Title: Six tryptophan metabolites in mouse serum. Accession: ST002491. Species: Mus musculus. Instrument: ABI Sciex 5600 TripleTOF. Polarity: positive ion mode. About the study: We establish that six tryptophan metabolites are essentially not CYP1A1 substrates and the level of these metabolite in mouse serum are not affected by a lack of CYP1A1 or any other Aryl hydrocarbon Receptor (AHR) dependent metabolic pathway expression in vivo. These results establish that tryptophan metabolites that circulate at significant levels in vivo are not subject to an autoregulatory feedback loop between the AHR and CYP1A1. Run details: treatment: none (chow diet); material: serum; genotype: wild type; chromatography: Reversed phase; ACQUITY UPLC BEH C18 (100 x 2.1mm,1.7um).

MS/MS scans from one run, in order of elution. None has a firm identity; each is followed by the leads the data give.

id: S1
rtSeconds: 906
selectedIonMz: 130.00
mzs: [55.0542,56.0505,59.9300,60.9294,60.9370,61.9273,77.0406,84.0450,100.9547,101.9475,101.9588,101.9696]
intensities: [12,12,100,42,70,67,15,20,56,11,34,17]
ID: Reads as inorganic or metal-containing ion. Estimated probability 0.80.

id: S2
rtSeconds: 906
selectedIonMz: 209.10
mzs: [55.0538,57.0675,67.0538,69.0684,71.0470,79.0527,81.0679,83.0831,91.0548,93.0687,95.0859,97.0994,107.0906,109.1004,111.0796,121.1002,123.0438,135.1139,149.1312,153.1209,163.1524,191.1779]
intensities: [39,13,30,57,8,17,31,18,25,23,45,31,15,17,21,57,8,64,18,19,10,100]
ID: Reads as inorganic or metal-containing ion. This scan alone may not settle the call. Estimated probability 0.78.

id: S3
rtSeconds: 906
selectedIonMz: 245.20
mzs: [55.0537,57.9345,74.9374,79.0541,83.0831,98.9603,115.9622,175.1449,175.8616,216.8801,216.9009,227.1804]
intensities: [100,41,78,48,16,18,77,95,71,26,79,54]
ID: Reads as inorganic or metal-containing ion. This scan alone may not settle the call. Estimated probability 0.78.

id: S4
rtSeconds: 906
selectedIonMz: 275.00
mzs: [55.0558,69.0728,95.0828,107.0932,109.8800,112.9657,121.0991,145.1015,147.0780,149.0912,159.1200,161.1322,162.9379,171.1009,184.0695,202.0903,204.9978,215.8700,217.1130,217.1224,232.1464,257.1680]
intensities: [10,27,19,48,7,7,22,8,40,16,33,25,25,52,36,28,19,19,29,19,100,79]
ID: No confident formula. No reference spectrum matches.

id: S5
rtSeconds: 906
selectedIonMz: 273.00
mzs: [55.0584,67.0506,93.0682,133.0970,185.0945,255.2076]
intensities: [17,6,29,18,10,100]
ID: Reads as inorganic or metal-containing ion. This scan alone may not settle the call. Estimated probability 0.78.

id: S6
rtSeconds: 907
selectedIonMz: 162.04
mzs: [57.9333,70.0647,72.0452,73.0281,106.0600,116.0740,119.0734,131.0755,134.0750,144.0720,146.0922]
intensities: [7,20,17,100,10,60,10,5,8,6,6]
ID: Small ions: 73.0281 C3H5O2+. No confident formula. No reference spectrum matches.

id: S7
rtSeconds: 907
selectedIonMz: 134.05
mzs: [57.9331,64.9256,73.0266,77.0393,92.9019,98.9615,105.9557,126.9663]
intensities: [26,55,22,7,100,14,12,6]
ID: Reads as inorganic or metal-containing ion. Estimated probability 0.80.

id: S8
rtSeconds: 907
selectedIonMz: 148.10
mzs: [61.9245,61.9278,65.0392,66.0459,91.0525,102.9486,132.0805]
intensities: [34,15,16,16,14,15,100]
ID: Reads as inorganic or metal-containing ion. This scan alone may not settle the call. Estimated probability 0.78.

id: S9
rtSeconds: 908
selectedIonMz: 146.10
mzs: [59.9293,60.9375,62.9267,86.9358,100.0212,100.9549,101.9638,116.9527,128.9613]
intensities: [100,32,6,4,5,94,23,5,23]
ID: Reads as inorganic or metal-containing ion. Estimated probability 0.80.

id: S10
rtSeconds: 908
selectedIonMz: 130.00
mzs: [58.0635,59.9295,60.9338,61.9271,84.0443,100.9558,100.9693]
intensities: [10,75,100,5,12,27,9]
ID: Reads as inorganic or metal-containing ion. Estimated probability 0.80.

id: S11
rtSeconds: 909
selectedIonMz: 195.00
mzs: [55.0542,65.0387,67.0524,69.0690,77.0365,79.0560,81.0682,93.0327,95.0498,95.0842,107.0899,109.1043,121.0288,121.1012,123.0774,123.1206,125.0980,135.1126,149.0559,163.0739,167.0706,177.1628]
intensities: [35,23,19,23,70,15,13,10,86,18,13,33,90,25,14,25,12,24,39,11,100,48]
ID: No confident formula. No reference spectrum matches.

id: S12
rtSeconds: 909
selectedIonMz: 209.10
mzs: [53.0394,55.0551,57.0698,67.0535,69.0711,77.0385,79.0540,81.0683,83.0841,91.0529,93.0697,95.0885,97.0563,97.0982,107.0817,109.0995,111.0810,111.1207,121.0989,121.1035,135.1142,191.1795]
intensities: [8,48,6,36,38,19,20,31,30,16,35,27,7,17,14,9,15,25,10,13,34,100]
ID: Reads as inorganic or metal-containing ion. This scan alone may not settle the call. Estimated probability 0.78.

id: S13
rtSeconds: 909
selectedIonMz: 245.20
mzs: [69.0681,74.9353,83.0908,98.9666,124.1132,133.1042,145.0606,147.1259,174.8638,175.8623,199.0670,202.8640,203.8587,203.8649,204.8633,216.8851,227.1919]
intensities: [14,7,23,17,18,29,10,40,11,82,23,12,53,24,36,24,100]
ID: Reads as inorganic or metal-containing ion. This scan alone may not settle the call. Estimated probability 0.78.

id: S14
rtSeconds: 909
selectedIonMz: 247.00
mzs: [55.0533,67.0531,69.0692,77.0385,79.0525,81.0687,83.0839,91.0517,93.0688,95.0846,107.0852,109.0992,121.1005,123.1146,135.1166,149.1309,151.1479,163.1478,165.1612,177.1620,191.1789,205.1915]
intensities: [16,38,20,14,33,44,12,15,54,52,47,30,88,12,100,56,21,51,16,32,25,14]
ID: Reads as inorganic or metal-containing ion. This scan alone may not settle the call. Estimated probability 0.78.

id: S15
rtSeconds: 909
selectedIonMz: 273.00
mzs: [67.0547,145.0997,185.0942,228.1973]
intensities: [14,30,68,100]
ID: Reads as inorganic or metal-containing ion. This scan alone may not settle the call. Estimated probability 0.78.

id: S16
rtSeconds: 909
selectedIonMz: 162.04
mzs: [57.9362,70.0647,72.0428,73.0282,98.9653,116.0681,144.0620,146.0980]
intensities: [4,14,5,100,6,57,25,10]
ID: Small ions: 73.0282 C3H5O2+. No confident formula. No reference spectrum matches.

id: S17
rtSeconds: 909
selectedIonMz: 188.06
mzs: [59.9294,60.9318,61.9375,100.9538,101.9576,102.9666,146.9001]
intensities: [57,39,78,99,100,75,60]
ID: Reads as inorganic or metal-containing ion. Estimated probability 0.80.

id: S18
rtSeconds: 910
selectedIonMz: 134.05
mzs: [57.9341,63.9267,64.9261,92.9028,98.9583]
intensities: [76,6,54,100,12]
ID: Reads as inorganic or metal-containing ion. Estimated probability 0.80.

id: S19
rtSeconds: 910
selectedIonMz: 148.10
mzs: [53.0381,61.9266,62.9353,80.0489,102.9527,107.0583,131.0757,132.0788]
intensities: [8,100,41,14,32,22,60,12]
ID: Reads as inorganic or metal-containing ion. This scan alone may not settle the call. Estimated probability 0.78.

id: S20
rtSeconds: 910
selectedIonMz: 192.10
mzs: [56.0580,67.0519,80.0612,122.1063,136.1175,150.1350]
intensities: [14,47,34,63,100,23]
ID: Reads as inorganic or metal-containing ion. This scan alone may not settle the call. Estimated probability 0.78.

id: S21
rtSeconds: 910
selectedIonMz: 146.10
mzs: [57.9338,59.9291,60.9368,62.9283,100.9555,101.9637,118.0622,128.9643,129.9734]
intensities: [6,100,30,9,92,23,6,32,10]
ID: Reads as inorganic or metal-containing ion. Estimated probability 0.80.

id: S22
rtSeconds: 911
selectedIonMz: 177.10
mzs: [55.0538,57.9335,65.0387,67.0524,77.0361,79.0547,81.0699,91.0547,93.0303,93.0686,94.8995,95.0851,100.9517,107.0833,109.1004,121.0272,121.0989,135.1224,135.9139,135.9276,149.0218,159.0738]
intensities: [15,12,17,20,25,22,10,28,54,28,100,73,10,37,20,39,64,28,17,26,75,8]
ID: Small ions: 95.0851 C7H11+, 81.0699 C6H9+, 79.0547 C6H7+, 65.0387 C5H5+, 55.0538 C4H7+. No confident formula. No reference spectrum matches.
